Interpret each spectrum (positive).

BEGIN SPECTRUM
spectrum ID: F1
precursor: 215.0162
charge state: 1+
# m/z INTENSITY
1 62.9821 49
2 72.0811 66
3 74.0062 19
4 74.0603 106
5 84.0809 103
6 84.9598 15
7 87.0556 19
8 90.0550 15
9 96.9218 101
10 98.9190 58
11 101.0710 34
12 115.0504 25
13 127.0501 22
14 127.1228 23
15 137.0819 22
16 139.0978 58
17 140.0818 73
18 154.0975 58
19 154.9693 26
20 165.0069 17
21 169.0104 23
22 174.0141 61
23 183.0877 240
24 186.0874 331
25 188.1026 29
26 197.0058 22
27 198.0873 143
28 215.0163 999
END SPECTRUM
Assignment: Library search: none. No formula scored well. Observed at 19 s.

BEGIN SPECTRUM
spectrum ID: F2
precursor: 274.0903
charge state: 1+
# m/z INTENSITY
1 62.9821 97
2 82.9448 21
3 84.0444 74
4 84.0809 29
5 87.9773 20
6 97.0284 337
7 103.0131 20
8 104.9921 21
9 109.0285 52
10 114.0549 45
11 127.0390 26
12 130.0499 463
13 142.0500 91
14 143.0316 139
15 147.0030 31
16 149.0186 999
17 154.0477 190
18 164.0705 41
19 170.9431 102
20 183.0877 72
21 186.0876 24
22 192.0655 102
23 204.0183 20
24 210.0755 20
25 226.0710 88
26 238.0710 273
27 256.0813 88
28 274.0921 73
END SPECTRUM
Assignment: Best ion formula, uncertain: C9H17NNaO7+. A better scan would help confirm this. Observed at 21 s.

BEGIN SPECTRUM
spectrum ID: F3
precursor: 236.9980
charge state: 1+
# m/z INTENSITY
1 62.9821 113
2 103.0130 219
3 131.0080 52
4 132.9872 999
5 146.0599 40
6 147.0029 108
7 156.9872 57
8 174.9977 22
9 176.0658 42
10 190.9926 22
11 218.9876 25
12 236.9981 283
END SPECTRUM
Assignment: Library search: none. Tentative formulas, best first: C7H10O5PS+ (score 0.09, explains 64%). Observed at 21 s.

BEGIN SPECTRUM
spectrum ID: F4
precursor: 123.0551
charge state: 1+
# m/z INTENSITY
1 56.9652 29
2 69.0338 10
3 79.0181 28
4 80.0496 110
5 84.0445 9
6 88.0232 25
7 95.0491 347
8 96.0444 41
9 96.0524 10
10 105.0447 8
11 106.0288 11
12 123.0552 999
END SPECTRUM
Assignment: The ion is C6H7N2O+. Observed at 21 s.

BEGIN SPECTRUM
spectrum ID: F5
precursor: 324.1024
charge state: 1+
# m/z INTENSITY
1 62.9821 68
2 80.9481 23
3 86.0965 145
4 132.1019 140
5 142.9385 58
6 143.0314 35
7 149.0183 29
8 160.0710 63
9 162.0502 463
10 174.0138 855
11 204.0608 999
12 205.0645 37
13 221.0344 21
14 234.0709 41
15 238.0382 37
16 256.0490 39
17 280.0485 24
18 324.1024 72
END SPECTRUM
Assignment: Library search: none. No formula scored well. Neutral losses: C6H10O5 to 162.0502. Fragments with one fitting formula: 132.1019 C6H14NO2+, 86.0965 C5H12N+. Observed at 21 s.

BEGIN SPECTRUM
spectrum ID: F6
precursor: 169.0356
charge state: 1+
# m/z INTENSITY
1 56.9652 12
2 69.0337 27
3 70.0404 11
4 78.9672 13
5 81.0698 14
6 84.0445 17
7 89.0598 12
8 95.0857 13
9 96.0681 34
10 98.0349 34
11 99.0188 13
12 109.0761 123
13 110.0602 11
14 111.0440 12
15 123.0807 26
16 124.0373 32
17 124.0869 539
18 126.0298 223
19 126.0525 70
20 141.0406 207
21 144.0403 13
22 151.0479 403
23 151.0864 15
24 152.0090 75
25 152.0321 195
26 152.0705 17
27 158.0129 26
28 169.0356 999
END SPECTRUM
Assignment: Likely Uric acid, O=c1[nH]c(=O)c2[nH]c(O)nc2[nH]1 (C5H4N4O3, [M+H]+). Observed at 22 s.

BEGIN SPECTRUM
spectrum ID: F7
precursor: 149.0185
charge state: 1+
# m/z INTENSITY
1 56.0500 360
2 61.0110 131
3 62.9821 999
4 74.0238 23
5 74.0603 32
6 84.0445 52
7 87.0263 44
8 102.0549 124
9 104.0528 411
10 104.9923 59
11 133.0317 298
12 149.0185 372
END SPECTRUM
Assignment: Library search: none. No formula scored well. Observed at 22 s.

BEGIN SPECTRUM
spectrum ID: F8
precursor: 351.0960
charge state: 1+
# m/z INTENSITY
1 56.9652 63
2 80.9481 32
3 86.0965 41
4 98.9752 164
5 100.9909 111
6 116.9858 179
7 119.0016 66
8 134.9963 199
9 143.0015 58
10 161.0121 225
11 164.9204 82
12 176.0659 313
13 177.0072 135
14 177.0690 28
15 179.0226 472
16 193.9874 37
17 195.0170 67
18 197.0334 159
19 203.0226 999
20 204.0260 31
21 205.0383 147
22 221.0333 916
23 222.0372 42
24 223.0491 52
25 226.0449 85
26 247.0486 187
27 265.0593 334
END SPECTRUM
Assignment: Likely calcium adduct ion: CaC12H23O9+. Estimated probability 0.80. Observed at 24 s.

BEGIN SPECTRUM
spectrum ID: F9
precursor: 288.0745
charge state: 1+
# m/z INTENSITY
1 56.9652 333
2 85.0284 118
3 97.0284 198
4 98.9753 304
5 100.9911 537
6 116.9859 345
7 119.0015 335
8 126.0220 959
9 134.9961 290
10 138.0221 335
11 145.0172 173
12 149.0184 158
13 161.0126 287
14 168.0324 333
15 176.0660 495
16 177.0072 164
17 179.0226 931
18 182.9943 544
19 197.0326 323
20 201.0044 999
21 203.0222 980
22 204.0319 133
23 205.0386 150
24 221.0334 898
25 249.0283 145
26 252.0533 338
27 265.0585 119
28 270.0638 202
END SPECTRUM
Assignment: Likely calcium adduct ion: CaC8H16N4O5+. Estimated probability 0.52. Observed at 25 s.

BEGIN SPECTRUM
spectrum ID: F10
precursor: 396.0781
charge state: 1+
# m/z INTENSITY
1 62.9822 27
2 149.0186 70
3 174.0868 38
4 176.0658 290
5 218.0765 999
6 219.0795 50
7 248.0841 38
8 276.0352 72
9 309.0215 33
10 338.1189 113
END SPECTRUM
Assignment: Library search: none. Tentative formulas, best first: C17H19ClN3O4S+ (score 0.46, explains 86%). Observed at 25 s.

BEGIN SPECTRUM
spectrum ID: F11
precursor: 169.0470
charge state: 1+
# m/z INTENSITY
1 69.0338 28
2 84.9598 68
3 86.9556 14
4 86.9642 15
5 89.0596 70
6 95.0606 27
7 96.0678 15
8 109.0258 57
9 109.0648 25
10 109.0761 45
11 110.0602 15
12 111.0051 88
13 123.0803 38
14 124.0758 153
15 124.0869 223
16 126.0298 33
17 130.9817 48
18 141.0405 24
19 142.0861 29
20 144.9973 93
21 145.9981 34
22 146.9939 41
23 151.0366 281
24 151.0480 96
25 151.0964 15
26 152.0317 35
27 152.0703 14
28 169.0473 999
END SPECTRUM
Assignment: Best ion formula, uncertain: C6H10NaO4+. Observed at 25 s.

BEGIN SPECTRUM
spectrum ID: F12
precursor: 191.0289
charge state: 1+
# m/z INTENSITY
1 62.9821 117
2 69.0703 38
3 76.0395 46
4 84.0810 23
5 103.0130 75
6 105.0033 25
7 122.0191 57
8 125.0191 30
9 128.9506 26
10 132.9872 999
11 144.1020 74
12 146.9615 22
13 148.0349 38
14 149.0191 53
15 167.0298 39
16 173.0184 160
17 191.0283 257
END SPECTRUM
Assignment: Likely inorganic or metal-containing ion. Estimated probability 0.80. Observed at 25 s.

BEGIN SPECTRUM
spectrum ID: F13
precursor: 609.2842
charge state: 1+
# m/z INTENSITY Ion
1 143.0315 406 C4H8NaO4+
2 196.0945 999 C8H15NNaO3+
3 197.0982 39
4 237.1111 21
5 272.1463 56 C11H23NNaO5+
6 316.1365 683 C12H23NNaO7+
7 317.1403 38
END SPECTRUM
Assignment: Best ion formula, uncertain: C24H46N2NaO14+. Likely class: Carboxylic acids and derivatives. Estimated probability 0.73. Observed at 26 s.

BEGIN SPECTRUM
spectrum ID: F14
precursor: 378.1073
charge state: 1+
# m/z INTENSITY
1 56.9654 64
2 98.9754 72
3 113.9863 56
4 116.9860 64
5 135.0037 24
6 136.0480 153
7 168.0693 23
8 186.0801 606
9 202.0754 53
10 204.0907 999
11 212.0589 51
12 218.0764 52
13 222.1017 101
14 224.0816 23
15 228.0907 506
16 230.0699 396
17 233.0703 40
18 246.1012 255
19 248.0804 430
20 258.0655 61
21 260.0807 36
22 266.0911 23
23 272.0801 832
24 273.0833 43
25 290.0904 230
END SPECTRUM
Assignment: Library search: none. No formula scored well. Observed at 27 s.

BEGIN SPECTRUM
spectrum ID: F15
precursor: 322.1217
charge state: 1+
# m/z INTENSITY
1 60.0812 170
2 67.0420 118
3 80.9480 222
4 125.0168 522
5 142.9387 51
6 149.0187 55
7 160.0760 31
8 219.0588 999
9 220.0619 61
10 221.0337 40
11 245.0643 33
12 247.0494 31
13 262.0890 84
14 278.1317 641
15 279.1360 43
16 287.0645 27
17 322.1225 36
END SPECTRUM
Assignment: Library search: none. Tentative formulas, best first: C15H20N3O3S+ (score 0.75, explains 59%). If right, neutral C15H19N3O3S, [M+H]+. If C15H20N3O3S+: main product ions: 278.1317 C14H20N3OS+, 262.0890 C14H16NO2S+, 219.0588 C11H11N2OS+, 125.0168 C5H5N2S+, 60.0812 C3H10N+. Neutral losses: CO2 to 278.1317. Observed at 27 s.

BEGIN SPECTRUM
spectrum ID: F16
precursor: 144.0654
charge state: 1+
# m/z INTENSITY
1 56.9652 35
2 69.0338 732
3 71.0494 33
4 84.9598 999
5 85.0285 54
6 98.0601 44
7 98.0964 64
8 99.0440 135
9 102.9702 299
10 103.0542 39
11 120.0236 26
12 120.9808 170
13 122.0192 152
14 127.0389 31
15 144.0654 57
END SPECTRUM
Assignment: The ion is C6H10NO3+. Much of the strong signal is not assigned to this ion. Observed at 28 s.

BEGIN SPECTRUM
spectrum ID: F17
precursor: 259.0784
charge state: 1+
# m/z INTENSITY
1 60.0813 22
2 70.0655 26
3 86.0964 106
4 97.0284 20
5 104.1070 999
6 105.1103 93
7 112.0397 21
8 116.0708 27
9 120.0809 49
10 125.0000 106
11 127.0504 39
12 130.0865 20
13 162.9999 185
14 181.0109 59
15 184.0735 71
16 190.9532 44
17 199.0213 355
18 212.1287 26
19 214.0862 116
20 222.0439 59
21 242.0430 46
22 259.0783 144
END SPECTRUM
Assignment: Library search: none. No formula scored well. Observed at 29 s.

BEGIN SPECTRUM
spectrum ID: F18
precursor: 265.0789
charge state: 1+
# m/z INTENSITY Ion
1 98.9753 94
2 116.9859 75
3 120.0809 125 C8H10N+
4 132.0811 21
5 134.9957 31
6 139.0367 72 C5H8NaO3+
7 144.9807 54
8 149.0061 20
9 149.0322 863 C5H6N2NaO2+
10 150.0353 20
11 158.9966 114
12 162.9914 99
13 176.0158 131
14 177.0071 84
15 205.0018 28
16 222.0438 25
17 238.0166 74
18 265.0791 999 precursor
END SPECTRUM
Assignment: Likely Thymidine, Cc1cn(C2CC(O)C(CO)O2)c(=O)[nH]c1=O (C10H14N2O5, [M+Na]+). Likely class: Pyrimidine nucleosides. Estimated probability 0.82. Observed at 29 s.
Chance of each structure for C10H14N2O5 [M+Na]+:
  Thymidine, Cc1cn(C2CC(O)C(CO)O2)c(=O)[nH]c1=O: 82%
  other: 18%

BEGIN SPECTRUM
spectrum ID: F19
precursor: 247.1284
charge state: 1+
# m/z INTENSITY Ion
1 72.0811 999 C4H10N+ valine immonium
2 73.0844 28
3 84.0445 432 C4H6NO+
4 86.0966 29
5 118.0862 819 C5H12NO2+ (*NC(C(=O)O)C(C)C)
6 119.0896 24
7 130.0499 172 C5H8NO3+ (*C(=O)CCC(N)C(=O)O)
8 156.1018 65 C8H14NO2+
9 175.0865 147 C10H11N2O+
10 184.0970 274 C9H14NO3+
11 230.1024 191 C10H16NO5+
12 230.1392 32
13 247.1297 194 precursor
END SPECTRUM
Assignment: Likely gamma-glutamylvaline, CC(C)C(NC(=O)CCC(N)C(=O)O)C(=O)O (C10H18N2O5, [M+H]+). Likely class: Carboxylic acids and derivatives. Estimated probability 0.70. Observed at 29 s.
Chance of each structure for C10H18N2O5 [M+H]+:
  gamma-glutamylvaline, CC(C)C(NC(=O)CCC(N)C(=O)O)C(=O)O: 70%
  2-amino-5-[[(1S)-1-carboxybutyl]amino]-5-oxopentanoic acid, CCCC(NC(=O)CCC(N)C(=O)O)C(=O)O: 4%
  other: 26%
